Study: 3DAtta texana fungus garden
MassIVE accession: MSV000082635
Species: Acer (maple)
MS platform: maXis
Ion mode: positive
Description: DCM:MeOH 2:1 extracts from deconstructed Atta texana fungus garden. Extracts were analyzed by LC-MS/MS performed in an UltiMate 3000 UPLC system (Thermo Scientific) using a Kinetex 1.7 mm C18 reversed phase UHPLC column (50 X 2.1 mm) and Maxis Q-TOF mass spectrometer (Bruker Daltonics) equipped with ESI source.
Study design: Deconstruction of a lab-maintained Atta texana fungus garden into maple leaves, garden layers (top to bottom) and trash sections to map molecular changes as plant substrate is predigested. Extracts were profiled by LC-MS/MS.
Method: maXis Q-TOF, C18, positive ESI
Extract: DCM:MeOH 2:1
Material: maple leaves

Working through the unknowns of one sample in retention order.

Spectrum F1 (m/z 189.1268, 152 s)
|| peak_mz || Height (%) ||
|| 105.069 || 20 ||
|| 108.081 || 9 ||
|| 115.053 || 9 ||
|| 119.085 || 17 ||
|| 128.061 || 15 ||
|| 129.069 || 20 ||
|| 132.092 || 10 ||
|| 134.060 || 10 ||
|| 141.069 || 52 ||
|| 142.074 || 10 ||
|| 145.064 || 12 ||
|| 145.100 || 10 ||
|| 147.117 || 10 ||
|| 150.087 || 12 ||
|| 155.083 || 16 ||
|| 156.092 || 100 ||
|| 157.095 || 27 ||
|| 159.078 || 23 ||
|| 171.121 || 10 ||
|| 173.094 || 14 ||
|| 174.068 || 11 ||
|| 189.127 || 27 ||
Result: Ion formula probably C13H17O+. This ion alone may not settle the call.

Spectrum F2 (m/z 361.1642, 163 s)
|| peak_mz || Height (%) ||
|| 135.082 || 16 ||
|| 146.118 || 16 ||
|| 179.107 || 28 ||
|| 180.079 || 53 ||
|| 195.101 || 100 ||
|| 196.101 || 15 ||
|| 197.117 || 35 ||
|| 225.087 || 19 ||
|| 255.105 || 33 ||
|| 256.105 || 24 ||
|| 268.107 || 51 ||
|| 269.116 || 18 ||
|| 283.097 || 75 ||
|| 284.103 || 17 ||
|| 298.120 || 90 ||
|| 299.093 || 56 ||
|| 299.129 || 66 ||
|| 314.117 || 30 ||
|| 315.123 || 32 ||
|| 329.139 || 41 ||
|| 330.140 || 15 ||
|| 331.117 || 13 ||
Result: Ion C20H25O6+, likely [M+H]+ of C20H24O6; structure open.
Peak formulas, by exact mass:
331.117 = C18H19O6+ (C2H6 lost)
329.139 = C19H21O5+ (CH4O lost)
315.123 = C18H19O5+ (C2H6O lost)
299.129 = C18H19O4+ (C2H6O2 lost)
298.120 = C18H18O4+•
283.097 = C17H15O4+ (C3H10O2 lost)
269.116 = C17H17O3+ (C3H8O3 lost)
197.117 = C11H17O3+
195.101 = C11H15O3+
179.107 = C11H15O2+
Possible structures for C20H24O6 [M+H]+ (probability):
COc1cc(C=Cc2cc(OC)c(OC)c(OC)c2)cc(OC)c1OC 19%
COc1cc(C=Cc2ccc(OC)c(OC)c2OC)cc(OC)c1OC 8%
1,2,3,5,6,7-hexamethoxy-9,10-dihydroanthracene, COc1cc2c(c(OC)c1OC)Cc1cc(OC)c(OC)c(OC)c1C2 6%
1,2,3,6,7,8-hexamethoxy-9,10-dihydroanthracene, COc1cc2c(c(OC)c1OC)Cc1c(cc(OC)c(OC)c1OC)C2 5%
COCOc1cc(C=Cc2cc(OC)c(OC)c(OC)c2)ccc1OC 4%
something else 58%

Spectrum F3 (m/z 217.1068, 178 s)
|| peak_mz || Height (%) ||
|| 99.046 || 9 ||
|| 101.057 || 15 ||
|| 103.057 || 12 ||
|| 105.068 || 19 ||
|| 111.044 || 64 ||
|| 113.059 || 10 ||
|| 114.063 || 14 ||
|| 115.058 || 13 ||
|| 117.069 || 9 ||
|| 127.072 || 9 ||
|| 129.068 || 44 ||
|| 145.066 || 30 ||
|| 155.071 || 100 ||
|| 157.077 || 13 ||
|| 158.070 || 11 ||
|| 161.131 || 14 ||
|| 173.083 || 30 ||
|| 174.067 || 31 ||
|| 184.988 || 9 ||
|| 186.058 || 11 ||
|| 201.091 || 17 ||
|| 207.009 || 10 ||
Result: Ion formula probably C10H17O5+.
